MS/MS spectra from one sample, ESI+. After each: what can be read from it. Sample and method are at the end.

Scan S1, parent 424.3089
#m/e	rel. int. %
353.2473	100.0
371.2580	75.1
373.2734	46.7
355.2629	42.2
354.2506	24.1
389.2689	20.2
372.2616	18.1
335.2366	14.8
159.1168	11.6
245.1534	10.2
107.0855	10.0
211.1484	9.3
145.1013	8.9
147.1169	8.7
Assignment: Tentatively 3-alpha-7-beta-12-keto, CC(CCC(=O)O)C1CCC2C3C(O)CC4CC(O)CCC4(C)C3CC(=O)C12C or a related isomer (C24H38O5, [M+NH4]+). Class: Steroids and steroid derivatives. Estimated probability 0.64. Elutes at 230 s.
Assigned peaks: 389.2689 C24H37O4+ (H2O + NH3 lost) | 371.2580 C24H35O3+ (2 H2O + NH3 lost) | 353.2473 C24H33O2+ (H9NO3 lost) | 335.2366 C24H31O+ (H11NO4 lost) | 211.1484 C16H19+ | 159.1168 C12H15+ | 147.1169 C11H15+ | 145.1013 C11H13+ | 107.0855 C8H11+
Candidates for C24H38O5 [M+NH4]+, with the chance of each: 3-alpha-7-beta-12-keto, CC(CCC(=O)O)C1CCC2C3C(O)CC4CC(O)CCC4(C)C3CC(=O)C12C: 16% | CC(CCC(=O)O)C1CCC2C3C(O)C(=O)C4CC(O)CCC4(C)C3CCC12C: 8% | CC(CCC(=O)O)C1CCC2C3CCC4CC(O)CCC4(C)C3CC(=O)OC12C: 6% | CC(CCC(=O)O)C1CCC2C3C(O)CC4CC(O)CCC4(C)C3C(=O)CC12C: 4% | 3alpha,12beta-Dihydroxy-11-oxo-5beta-cholan-24-oic Acid, CC(CCC(=O)O)C1CCC2C3CCC4CC(O)CCC4(C)C3C(=O)C(O)C12C: 4% | something else: 62%

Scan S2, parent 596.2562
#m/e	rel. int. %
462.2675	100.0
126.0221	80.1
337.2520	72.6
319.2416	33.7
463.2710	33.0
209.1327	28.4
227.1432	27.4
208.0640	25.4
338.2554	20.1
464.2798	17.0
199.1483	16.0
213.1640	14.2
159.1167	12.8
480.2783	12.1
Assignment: Tentatively 3-Sulfocholyltaurine, CC(CCC(=O)NCCS(=O)(=O)O)C1CCC2C3C(O)CC4CC(OS(=O)(=O)O)CCC4(C)C3CC(O)C12C or a related isomer (C26H45NO10S2, [M+H]+). Class: Steroids and steroid derivatives. Estimated probability 0.52. Elutes at 233 s.
Assigned peaks: 462.2675 C22H40NO9+ (C4H6OS2 lost) | 337.2520 C24H33O+ | 319.2416 C24H31+ | 227.1432 C16H19O+ | 213.1640 C16H21+ | 209.1327 C16H17+ | 208.0640 C7H14NO4S+ | 199.1483 C15H19+ | 159.1167 C12H15+ | 126.0221 C2H8NO3S+
Candidates for C26H45NO10S2 [M+H]+, with the chance of each: 3-Sulfocholyltaurine, CC(CCC(=O)NCCS(=O)(=O)O)C1CCC2C3C(O)CC4CC(OS(=O)(=O)O)CCC4(C)C3CC(O)C12C: 40% | CC(CCC(=O)NCCS(=O)(=O)O)C1CCC2C3C(OS(=O)(=O)O)CC4CC(O)CCC4(C)C3CC(O)C12C: 13% | CC(CCC(=O)NCCS(=O)(=O)O)C1CCC2C3C(OS(=O)(=O)O)C(O)C4CC(O)CCC4(C)C3CCC12C: 6% | something else: 41%

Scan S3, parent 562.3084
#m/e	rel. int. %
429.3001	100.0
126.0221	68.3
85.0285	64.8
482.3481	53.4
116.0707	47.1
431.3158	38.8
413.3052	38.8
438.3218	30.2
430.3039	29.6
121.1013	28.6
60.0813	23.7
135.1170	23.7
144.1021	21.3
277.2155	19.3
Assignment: Tentative composition C27H48NO9S+. A better scan would help confirm this. Estimated probability 0.74. Elutes at 241 s.
Assigned peaks: 482.3481 C27H48NO6+ (SO3 lost) | 438.3218 C25H44NO5+ (C2H4O4S lost) | 277.2155 C18H29O2+ | 135.1170 C10H15+ | 121.1013 C9H13+ | 85.0285 C4H5O2+

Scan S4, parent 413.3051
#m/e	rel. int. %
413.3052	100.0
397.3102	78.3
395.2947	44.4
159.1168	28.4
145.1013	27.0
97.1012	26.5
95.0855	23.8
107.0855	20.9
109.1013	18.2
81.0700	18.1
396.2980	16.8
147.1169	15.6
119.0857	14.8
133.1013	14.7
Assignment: Ion formula C27H41O3+; adduct and structure open. Class: Steroids and steroid derivatives. Estimated probability 1.00. Elutes at 270 s.
Assigned peaks: 413.3052 C27H41O3+ (precursor) | 395.2947 C27H39O2+ (H2O lost) | 159.1168 C12H15+ | 147.1169 C11H15+ | 145.1013 C11H13+ | 133.1013 C10H13+ | 119.0857 C9H11+ | 109.1013 C8H13+ | 107.0855 C8H11+ | 97.1012 C7H13+ | 95.0855 C7H11+ | 81.0700 C6H9+

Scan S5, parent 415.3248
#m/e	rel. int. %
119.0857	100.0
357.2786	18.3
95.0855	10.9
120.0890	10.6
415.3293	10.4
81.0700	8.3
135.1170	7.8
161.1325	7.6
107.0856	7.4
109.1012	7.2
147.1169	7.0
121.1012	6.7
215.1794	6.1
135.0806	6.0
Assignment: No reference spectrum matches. Formula candidates: C21H43N4O4+ 0.36. By mass alone: 161.1325 C12H17+, 147.1169 C11H15+, 135.1170 C10H15+, 121.1012 C9H13+, 119.0857 C9H11+, 109.1012 C8H13+, 107.0856 C8H11+, 95.0855 C7H11+, 81.0700 C6H9+. Elutes at 299 s.

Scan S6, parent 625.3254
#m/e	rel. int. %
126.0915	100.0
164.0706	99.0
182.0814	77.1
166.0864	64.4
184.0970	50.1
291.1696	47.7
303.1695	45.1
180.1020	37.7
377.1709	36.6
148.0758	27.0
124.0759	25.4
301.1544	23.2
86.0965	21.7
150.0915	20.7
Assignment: Tentative composition C33H45N4O8+. Estimated probability 0.74. Elutes at 220 s.
Assigned peaks: 377.1709 C19H25N2O6+ | 303.1695 C17H23N2O3+ | 301.1544 C17H21N2O3+ | 291.1696 C16H23N2O3+ | 184.0970 C9H14NO3+ | 182.0814 C9H12NO3+ | 180.1020 C10H14NO2+ | 166.0864 C9H12NO2+ | 164.0706 C9H10NO2+ | 150.0915 C9H12NO+ | 148.0758 C9H10NO+ | 126.0915 C7H12NO+ | 124.0759 C7H10NO+ | 86.0965 C5H12N+

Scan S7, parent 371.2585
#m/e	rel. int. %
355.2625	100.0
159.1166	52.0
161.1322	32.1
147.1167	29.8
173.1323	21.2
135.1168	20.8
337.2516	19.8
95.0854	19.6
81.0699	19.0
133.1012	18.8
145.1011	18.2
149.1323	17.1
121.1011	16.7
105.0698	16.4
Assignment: Ion formula C24H35O3+; adduct and structure open. Class: Steroids and steroid derivatives. May be an in-source fragment. Estimated probability 0.96. Elutes at 250 s.
Assigned peaks: 173.1323 C13H17+ (C11H18O3 lost) | 161.1322 C12H17+ | 159.1166 C12H15+ | 149.1323 C11H17+ | 147.1167 C11H15+ | 145.1011 C11H13+ | 135.1168 C10H15+ | 133.1012 C10H13+ | 121.1011 C9H13+ | 105.0698 C8H9+ | 95.0854 C7H11+ | 81.0699 C6H9+

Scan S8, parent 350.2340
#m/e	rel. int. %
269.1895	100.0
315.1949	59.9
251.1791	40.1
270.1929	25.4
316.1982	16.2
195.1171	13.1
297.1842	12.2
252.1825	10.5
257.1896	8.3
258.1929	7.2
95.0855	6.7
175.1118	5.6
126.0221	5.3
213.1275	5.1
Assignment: Tentatively CC(C)(O)c1ccc2c(c1)C(O)CC1C(C)(C(=O)O)CCCC21C or a related isomer (C20H28O4, [M+NH4]+). Estimated probability 0.64. Elutes at 233 s.
Assigned peaks: 315.1949 C20H27O3+ (H2O + NH3 lost) | 297.1842 C20H25O2+ (2 H2O + NH3 lost) | 269.1895 C19H25O+ (CH7NO3 lost) | 257.1896 C18H25O+ (C2H7NO3 lost) | 251.1791 C19H23+ (CH9NO4 lost) | 175.1118 C12H15O+ (C8H17NO3 lost) | 95.0855 C7H11+
Candidates for C20H28O4 [M+NH4]+, with the chance of each: CC(C)(O)c1ccc2c(c1)C(O)CC1C(C)(C(=O)O)CCCC21C: 28% | CC(CO)c1ccc2c(c1)C(O)CC1C(C)(C(=O)O)CCCC21C: 12% | 1beta,7beta-Dihydroxydehydroabietic acid, CC(C)c1ccc2c(c1)C(O)CC1C(C)(C(=O)O)CCC(O)C21C: 5% | CC(C)(O)c1ccc2c(c1)CCC1C(C)(C(=O)O)CCC(O)C21C: 3% | CC(O)(CO)c1ccc2c(c1)CCC1C(C)(C(=O)O)CCCC21C: 3% | something else: 49%

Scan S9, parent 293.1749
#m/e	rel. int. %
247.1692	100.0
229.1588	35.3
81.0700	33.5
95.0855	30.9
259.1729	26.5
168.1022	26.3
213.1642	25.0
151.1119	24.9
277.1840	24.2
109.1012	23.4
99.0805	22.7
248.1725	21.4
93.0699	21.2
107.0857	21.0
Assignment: C17H25O4+; most likely C17H24O4 as [M+H]+. No structure assigned. Estimated probability 0.70. Elutes at 219 s.
Assigned peaks: 247.1692 C16H23O2+ (CH2O2 lost) | 229.1588 C16H21O+ (CH2O2 + H2O lost) | 213.1642 C16H21+ (CH4O4 lost) | 151.1119 C10H15O+ (C7H10O3 lost) | 109.1012 C8H13+ (C9H12O4 lost) | 107.0857 C8H11+ (C9H14O4 lost) | 99.0805 C6H11O+ (C11H14O3 lost) | 95.0855 C7H11+ (C10H14O4 lost) | 93.0699 C7H9+ | 81.0700 C6H9+

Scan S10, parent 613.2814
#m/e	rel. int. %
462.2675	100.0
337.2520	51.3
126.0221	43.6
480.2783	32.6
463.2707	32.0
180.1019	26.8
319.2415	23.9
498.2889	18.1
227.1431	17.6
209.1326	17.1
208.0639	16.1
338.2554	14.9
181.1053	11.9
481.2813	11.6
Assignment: Tentatively 3-Sulfocholyltaurine, CC(CCC(=O)NCCS(=O)(=O)O)C1CCC2C3C(O)CC4CC(OS(=O)(=O)O)CCC4(C)C3CC(O)C12C or a related isomer (C26H45NO10S2, [M+NH4]+). Class: Steroids and steroid derivatives. Estimated probability 0.52. Elutes at 221 s.
Assigned peaks: 498.2889 C23H48NO6S2+ (C3HNO4 lost) | 462.2675 C22H40NO9+ (C4H9NOS2 lost) | 227.1431 C16H19O+ | 208.0639 C7H14NO4S+ | 180.1019 C10H14NO2+ | 126.0221 C2H8NO3S+
Candidates for C26H45NO10S2 [M+NH4]+, with the chance of each: 3-Sulfocholyltaurine, CC(CCC(=O)NCCS(=O)(=O)O)C1CCC2C3C(O)CC4CC(OS(=O)(=O)O)CCC4(C)C3CC(O)C12C: 28% | CC(CCC(=O)NCCS(=O)(=O)O)C1CCC2C3C(OS(=O)(=O)O)CC4CC(O)CCC4(C)C3CC(O)C12C: 14% | CC(CCC(=O)NCCS(=O)(=O)O)C1CCC2C3C(O)CC4CC(O)CCC4(C)C3CC(OS(=O)(=O)O)C12C (in silico): 3% | something else: 55%

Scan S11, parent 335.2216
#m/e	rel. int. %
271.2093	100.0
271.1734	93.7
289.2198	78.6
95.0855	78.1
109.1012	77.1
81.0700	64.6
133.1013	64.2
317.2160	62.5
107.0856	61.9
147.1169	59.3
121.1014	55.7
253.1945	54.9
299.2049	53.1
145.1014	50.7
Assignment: C20H31O4+; most likely C20H30O4 as [M+H]+. No structure assigned. Estimated probability 0.91. Elutes at 220 s.
Assigned peaks: 253.1945 C19H25+ (CH6O4 lost) | 147.1169 C11H15+ (C9H16O4 lost) | 145.1014 C11H13+ (C9H18O4 lost) | 133.1013 C10H13+ | 121.1014 C9H13+ | 109.1012 C8H13+ | 107.0856 C8H11+ | 95.0855 C7H11+ | 81.0700 C6H9+
Candidates for C20H30O4 [M+H]+, with the chance of each: Agathic acid, C=C1CCC2C(C)(C(=O)O)CCCC2(C)C1CCC(C)=CC(=O)O: 17% | C=CC1(C)CC(O)C2(CCC3C(C)(C(=O)O)CCCC3(C)C2=O)C1: 11% | CC1(C(=O)O)CCCC2(C)C3CCC4CC3(CCC12)CC4C(=O)O: 7% | something else: 65%

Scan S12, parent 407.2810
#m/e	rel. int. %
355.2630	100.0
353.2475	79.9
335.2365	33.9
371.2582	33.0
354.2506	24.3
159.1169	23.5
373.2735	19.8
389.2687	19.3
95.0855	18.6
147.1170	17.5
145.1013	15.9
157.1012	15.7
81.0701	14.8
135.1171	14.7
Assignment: Ion formula C24H39O5+; adduct and structure open. Class: Steroids and steroid derivatives. Estimated probability 1.00. Elutes at 264 s.
Assigned peaks: 389.2687 C24H37O4+ (H2O lost) | 371.2582 C24H35O3+ (2 H2O lost) | 353.2475 C24H33O2+ (3 H2O lost) | 335.2365 C24H31O+ (H8O4 lost) | 159.1169 C12H15+ | 157.1012 C12H13+ | 147.1170 C11H15+ | 145.1013 C11H13+ | 135.1171 C10H15+ | 95.0855 C7H11+ | 81.0701 C6H9+

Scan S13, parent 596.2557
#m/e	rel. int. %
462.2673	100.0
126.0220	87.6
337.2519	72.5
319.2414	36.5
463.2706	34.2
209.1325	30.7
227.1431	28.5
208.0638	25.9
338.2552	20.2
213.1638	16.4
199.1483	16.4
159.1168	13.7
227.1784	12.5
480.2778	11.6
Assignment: Tentatively 3-Sulfocholyltaurine, CC(CCC(=O)NCCS(=O)(=O)O)C1CCC2C3C(O)CC4CC(OS(=O)(=O)O)CCC4(C)C3CC(O)C12C or a related isomer (C26H45NO10S2, [M+H]+). Class: Steroids and steroid derivatives. Estimated probability 0.52. Elutes at 211 s.
Assigned peaks: 480.2778 C22H42NO10+ (C4H4S2 lost) | 462.2673 C22H40NO9+ (C4H6OS2 lost) | 337.2519 C24H33O+ | 319.2414 C24H31+ | 227.1784 C17H23+ | 227.1431 C16H19O+ | 213.1638 C16H21+ | 209.1325 C16H17+ | 208.0638 C7H14NO4S+ | 199.1483 C15H19+ | 159.1168 C12H15+ | 126.0220 C2H8NO3S+
Candidates for C26H45NO10S2 [M+H]+, with the chance of each: 3-Sulfocholyltaurine, CC(CCC(=O)NCCS(=O)(=O)O)C1CCC2C3C(O)CC4CC(OS(=O)(=O)O)CCC4(C)C3CC(O)C12C: 40% | CC(CCC(=O)NCCS(=O)(=O)O)C1CCC2C3C(OS(=O)(=O)O)CC4CC(O)CCC4(C)C3CC(O)C12C: 13% | CC(CCC(=O)NCCS(=O)(=O)O)C1CCC2C3C(OS(=O)(=O)O)C(O)C4CC(O)CCC4(C)C3CCC12C: 6% | something else: 41%

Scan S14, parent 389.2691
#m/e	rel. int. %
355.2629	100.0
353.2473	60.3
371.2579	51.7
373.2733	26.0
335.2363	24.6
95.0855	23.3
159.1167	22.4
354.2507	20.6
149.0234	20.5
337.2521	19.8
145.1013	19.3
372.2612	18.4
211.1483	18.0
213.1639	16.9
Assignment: Ion formula C24H37O4+; adduct and structure open. Class: Steroids and steroid derivatives. May be an in-source fragment. Estimated probability 1.00. Elutes at 227 s.
Assigned peaks: 371.2579 C24H35O3+ (H2O lost) | 353.2473 C24H33O2+ (2 H2O lost) | 335.2363 C24H31O+ (3 H2O lost) | 213.1639 C16H21+ (C8H16O4 lost) | 211.1483 C16H19+ (C8H18O4 lost) | 159.1167 C12H15+ | 149.0234 C8H5O3+ | 145.1013 C11H13+ | 95.0855 C7H11+

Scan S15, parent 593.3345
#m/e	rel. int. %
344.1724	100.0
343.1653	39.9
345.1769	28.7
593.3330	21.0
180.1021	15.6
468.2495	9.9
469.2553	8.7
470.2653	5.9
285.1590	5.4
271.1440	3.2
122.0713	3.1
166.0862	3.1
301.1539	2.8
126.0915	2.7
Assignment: C33H45N4O6+; most likely C33H44N4O6 as [M+H]+. No structure assigned. Class: Tetrapyrroles and derivatives. Estimated probability 0.72. Elutes at 238 s.
Assigned peaks: 593.3330 C33H45N4O6+ (precursor) | 470.2653 C26H36N3O5+ (C7H9NO lost) | 468.2495 C26H34N3O5+ (C7H11NO lost) | 344.1724 C19H24N2O4+• | 343.1653 C19H23N2O4+ | 285.1590 C17H21N2O2+ | 180.1021 C10H14NO2+
Candidates for C33H44N4O6 [M+H]+, with the chance of each: CCC1=C(C)C(Cc2[nH]c(C=C3N=C(CC4NC(=O)C(C)C4CC)C(C)=C3CCC(=O)O)c(CCC(=O)O)c2C)NC1=O (in silico): 16% | something else: 84%

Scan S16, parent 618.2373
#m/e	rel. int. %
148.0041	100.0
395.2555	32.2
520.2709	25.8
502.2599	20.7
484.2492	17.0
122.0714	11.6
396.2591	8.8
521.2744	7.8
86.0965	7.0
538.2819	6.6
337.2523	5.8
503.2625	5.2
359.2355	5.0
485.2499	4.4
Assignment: Tentatively 3-Sulfocholyltaurine, CC(CCC(=O)NCCS(=O)(=O)O)C1CCC2C3C(O)CC4CC(OS(=O)(=O)O)CCC4(C)C3CC(O)C12C or a related isomer (C26H45NO10S2, [M+Na]+). Class: Steroids and steroid derivatives. Estimated probability 0.52. Elutes at 212 s.
Assigned peaks: 538.2819 C26H45NNaO7S+ (SO3 lost) | 520.2709 C26H43NNaO6S+ (H2O4S lost) | 86.0965 C5H12N+
Candidates for C26H45NO10S2 [M+Na]+, with the chance of each: 3-Sulfocholyltaurine, CC(CCC(=O)NCCS(=O)(=O)O)C1CCC2C3C(O)CC4CC(OS(=O)(=O)O)CCC4(C)C3CC(O)C12C: 14% | CC(CCC(=O)NCCS(=O)(=O)O)C1CCC2C3C(OS(=O)(=O)O)CC4CC(O)CCC4(C)C3CC(O)C12C: 9% | CC(CCC(=O)NCCS(=O)(=O)O)C1CCC2C3C(OS(=O)(=O)O)C(O)C4CC(O)CCC4(C)C3CCC12C: 7% | something else: 70%

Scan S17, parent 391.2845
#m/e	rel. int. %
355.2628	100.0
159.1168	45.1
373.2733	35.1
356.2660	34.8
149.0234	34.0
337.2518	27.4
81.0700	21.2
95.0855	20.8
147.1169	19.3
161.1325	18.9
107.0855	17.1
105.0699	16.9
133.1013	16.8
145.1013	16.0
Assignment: [M+H-H2O]+ of C24H40O5; probably cholic acid, CC(CCC(=O)O)C1CCC2C3C(O)CC4CC(O)CCC4(C)C3CC(O)C12C or a near isomer. Class: Steroids and steroid derivatives. Estimated probability 0.72. Elutes at 256 s.
Assigned peaks: 373.2733 C24H37O3+ (H2O lost) | 355.2628 C24H35O2+ (2 H2O lost) | 337.2518 C24H33O+ (3 H2O lost) | 161.1325 C12H17+ | 159.1168 C12H15+ | 149.0234 C8H5O3+ | 147.1169 C11H15+ | 145.1013 C11H13+ | 133.1013 C10H13+ | 107.0855 C8H11+ | 105.0699 C8H9+ | 95.0855 C7H11+ | 81.0700 C6H9+
Candidates, with the chance of each: cholic acid, CC(CCC(=O)O)C1CCC2C3C(O)CC4CC(O)CCC4(C)C3CC(O)C12C as [M+H-H2O]+: 34% | CC(CCC(=O)O)C1CCC2C3CCC4CC(O)CCC4(C)C34OC4CC12C as [M+H]+: 4% | 3beta-Hydroxy-11-oxo-5beta-cholan-24-oic Acid, CC(CCC(=O)O)C1CCC2C3CCC4CC(O)CCC4(C)C3C(=O)CC12C as [M+H]+: 4% | CC(CCC(=O)O)C1CCC2C3C(O)CC4CC(O)CCC4(C)C3C(O)CC12C as [M+H-H2O]+: 4% | 3alpha,12alpha,15alpha-Trihydroxy-5beta-cholan-24-oic Acid, CC(CCC(=O)O)C1CC(O)C2C3CCC4CC(O)CCC4(C)C3CC(O)C12C as [M+H-H2O]+: 4% | something else: 50%

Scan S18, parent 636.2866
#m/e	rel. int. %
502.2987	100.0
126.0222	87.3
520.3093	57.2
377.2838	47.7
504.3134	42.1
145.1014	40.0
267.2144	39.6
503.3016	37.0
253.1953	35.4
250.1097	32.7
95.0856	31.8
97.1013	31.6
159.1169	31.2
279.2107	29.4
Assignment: Tentative composition C29H50NO10S2+. A better scan would help confirm this. Estimated probability 0.76. Elutes at 258 s.
Assigned peaks: 377.2838 C27H37O+ | 279.2107 C21H27+ | 267.2144 C17H31S+ | 253.1953 C19H25+ | 250.1097 C10H20NO4S+ | 159.1169 C12H15+ | 145.1014 C11H13+ | 126.0222 C2H8NO3S+ | 97.1013 C7H13+ | 95.0856 C7H11+

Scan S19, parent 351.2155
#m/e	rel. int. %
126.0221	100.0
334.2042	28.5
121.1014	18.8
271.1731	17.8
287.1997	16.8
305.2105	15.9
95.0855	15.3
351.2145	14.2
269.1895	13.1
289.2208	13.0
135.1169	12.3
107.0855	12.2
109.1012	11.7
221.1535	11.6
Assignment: Ion formula C20H31O5+; adduct and structure open. Much of the strong signal is not assigned to this ion. Elutes at 252 s.

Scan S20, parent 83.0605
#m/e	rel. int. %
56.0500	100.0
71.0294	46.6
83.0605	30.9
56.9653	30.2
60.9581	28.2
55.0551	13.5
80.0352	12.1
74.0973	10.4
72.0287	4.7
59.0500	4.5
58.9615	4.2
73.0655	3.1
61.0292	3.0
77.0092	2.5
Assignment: Ion formula C4H7N2+; adduct and structure open. A better scan would help confirm this. Elutes at 255 s.

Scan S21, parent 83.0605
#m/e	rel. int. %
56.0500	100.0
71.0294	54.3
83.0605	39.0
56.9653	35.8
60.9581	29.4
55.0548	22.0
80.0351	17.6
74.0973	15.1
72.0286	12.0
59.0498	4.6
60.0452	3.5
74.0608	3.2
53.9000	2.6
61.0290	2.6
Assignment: Ion formula C4H7N2+; adduct and structure open. A better scan would help confirm this. Elutes at 234 s.

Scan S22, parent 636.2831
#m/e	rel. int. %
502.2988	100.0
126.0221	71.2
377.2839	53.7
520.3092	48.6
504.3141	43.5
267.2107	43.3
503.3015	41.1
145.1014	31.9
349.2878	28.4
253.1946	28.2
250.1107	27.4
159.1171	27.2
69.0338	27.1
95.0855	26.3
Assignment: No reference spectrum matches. Formula: undetermined. By mass alone: 159.1171 C12H15+, 145.1014 C11H13+, 95.0855 C7H11+. Elutes at 269 s.

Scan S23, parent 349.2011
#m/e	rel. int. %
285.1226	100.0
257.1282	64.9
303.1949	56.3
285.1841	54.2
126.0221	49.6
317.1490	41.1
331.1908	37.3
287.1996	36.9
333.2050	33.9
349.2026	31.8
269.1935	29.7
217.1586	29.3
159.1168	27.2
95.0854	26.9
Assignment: C20H29O5+; most likely C20H28O5 as [M+H]+. No structure assigned. Estimated probability 0.89. Elutes at 220 s.
Assigned peaks: 349.2026 C20H29O5+ (precursor) | 331.1908 C20H27O4+ (H2O lost) | 303.1949 C19H27O3+ (CH2O2 lost) | 287.1996 C19H27O2+ (CH2O3 lost) | 285.1841 C19H25O2+ (CH2O2 + H2O lost) | 217.1586 C15H21O+ (C5H8O4 lost) | 159.1168 C12H15+ (C8H14O5 lost) | 95.0854 C7H11+

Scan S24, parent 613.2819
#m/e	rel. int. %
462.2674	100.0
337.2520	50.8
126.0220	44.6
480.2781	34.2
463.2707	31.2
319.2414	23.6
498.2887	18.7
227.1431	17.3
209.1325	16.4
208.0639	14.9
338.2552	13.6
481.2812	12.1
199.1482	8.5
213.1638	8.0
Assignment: Tentatively 3-Sulfocholyltaurine, CC(CCC(=O)NCCS(=O)(=O)O)C1CCC2C3C(O)CC4CC(OS(=O)(=O)O)CCC4(C)C3CC(O)C12C or a related isomer (C26H45NO10S2, [M+NH4]+). Class: Steroids and steroid derivatives. Estimated probability 0.52. Elutes at 210 s.
Assigned peaks: 498.2887 C23H48NO6S2+ (C3HNO4 lost) | 462.2674 C22H40NO9+ (C4H9NOS2 lost) | 227.1431 C16H19O+ | 213.1638 C16H21+ | 208.0639 C7H14NO4S+ | 199.1482 C15H19+ | 126.0220 C2H8NO3S+
Candidates for C26H45NO10S2 [M+NH4]+, with the chance of each: 3-Sulfocholyltaurine, CC(CCC(=O)NCCS(=O)(=O)O)C1CCC2C3C(O)CC4CC(OS(=O)(=O)O)CCC4(C)C3CC(O)C12C: 28% | CC(CCC(=O)NCCS(=O)(=O)O)C1CCC2C3C(OS(=O)(=O)O)CC4CC(O)CCC4(C)C3CC(O)C12C: 14% | CC(CCC(=O)NCCS(=O)(=O)O)C1CCC2C3C(O)CC4CC(O)CCC4(C)C3CC(OS(=O)(=O)O)C12C (in silico): 3% | something else: 55%

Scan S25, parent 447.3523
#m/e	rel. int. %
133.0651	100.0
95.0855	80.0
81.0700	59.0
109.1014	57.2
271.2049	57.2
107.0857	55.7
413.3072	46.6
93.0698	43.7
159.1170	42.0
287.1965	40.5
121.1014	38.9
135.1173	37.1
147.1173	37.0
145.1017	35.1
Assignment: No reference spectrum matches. Formula: undetermined. By mass alone: 159.1170 C12H15+, 147.1173 C11H15+, 145.1017 C11H13+, 135.1173 C10H15+, 121.1014 C9H13+, 109.1014 C8H13+, 107.0857 C8H11+, 95.0855 C7H11+, 93.0698 C7H9+, 81.0700 C6H9+. Elutes at 287 s.

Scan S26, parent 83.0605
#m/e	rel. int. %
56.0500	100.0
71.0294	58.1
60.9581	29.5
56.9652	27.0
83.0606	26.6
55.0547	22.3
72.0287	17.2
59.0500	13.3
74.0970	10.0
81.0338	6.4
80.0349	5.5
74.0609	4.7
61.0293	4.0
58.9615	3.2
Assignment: Ion formula C4H7N2+; adduct and structure open. A better scan would help confirm this. Much of the strong signal is not assigned to this ion. Elutes at 213 s.

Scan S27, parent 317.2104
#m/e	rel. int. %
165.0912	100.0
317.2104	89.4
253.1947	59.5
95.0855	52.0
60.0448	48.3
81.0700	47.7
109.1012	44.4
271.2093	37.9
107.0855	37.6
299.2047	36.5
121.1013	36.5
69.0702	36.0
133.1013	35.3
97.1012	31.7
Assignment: C20H29O3+; most likely C20H28O3 as [M+H]+. No structure assigned. Estimated probability 0.78. Elutes at 291 s.
Assigned peaks: 317.2104 C20H29O3+ (precursor) | 253.1947 C19H25+ (CH2O2 + H2O lost) | 165.0912 C10H13O2+ (C10H16O lost) | 133.1013 C10H13+ (C10H16O3 lost) | 121.1013 C9H13+ (C11H16O3 lost) | 109.1012 C8H13+ | 107.0855 C8H11+ | 97.1012 C7H13+ | 95.0855 C7H11+ | 81.0700 C6H9+ | 69.0702 C5H9+
Candidates for C20H28O3 [M+H]+, with the chance of each: CC(C)(O)c1ccc2c(c1)CCC1C(C)(C(=O)O)CCCC21C: 19% | CC(C)c1ccc2c(c1)C(O)CC1C(C)(C(=O)O)CCCC21C: 13% | hydroxyretinoate, CC(C=CC1=C(C)C(O)CCC1(C)C)=CC=CC(C)=CC(=O)O: 8% | 12-hydroxy-kaura-9(11),16-dien-18-oic acid, C=C1CC23CCC4C(C)(C(=O)O)CCCC4(C)C2=CC(O)C1C3: 8% | CC1(C(=O)O)CCCC2(C)C3=CCC4CC3(C=C4CO)CCC12: 4% | something else: 48%

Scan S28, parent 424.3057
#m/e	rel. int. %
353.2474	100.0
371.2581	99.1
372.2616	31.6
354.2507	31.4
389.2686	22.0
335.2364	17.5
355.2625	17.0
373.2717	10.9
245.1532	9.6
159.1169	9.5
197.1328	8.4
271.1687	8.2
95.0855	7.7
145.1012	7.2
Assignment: [M+NH4]+ of C24H38O5; probably 3-Dehydrocholic acid, CC(CCC(=O)O)C1CCC2C3C(O)CC4CC(=O)CCC4(C)C3CC(O)C12C or a near isomer. Class: Steroids and steroid derivatives. Estimated probability 0.85. Elutes at 254 s.
Assigned peaks: 389.2686 C24H37O4+ (H2O + NH3 lost) | 371.2581 C24H35O3+ (2 H2O + NH3 lost) | 353.2474 C24H33O2+ (H9NO3 lost) | 335.2364 C24H31O+ (H11NO4 lost) | 197.1328 C15H17+ | 159.1169 C12H15+ | 145.1012 C11H13+ | 95.0855 C7H11+
Candidates for C24H38O5 [M+NH4]+, with the chance of each: 3-Dehydrocholic acid, CC(CCC(=O)O)C1CCC2C3C(O)CC4CC(=O)CCC4(C)C3CC(O)C12C: 38% | something else: 62%

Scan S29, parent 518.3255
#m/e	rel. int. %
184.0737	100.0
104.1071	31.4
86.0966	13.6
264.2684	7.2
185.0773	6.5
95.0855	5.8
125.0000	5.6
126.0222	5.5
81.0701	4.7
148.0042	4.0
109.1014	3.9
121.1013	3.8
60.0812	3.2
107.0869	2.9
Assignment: Tentative composition C24H50NNaO7P+. Another ion of the same compound would help confirm this. Estimated probability 0.63. Elutes at 297 s.
Assigned peaks: 264.2684 C18H34N+ | 104.1071 C5H14NO+ | 95.0855 C7H11+ | 86.0966 C5H12N+ | 81.0701 C6H9+

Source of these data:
Sample origin: Mus musculus
Acquired on: Q-Exactive
Study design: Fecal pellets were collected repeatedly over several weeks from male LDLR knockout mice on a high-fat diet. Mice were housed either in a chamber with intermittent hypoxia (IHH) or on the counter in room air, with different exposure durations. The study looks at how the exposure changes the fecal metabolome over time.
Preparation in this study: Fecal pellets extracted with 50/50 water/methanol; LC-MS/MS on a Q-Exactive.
Genotype: LDLR knockout
Treatment: intermittent hypoxia (IHH)
Material: feces
Time: collection 2
Latitude and longitude as deposited: 32.84 N, 117.26 W
Extract: 50/50 water/methanol
Dose: 4 weeks
Setting: In chamber
Medium: high-fat diet
Cage: 9
Data set: Mouse Fecal Metabolites
MassIVE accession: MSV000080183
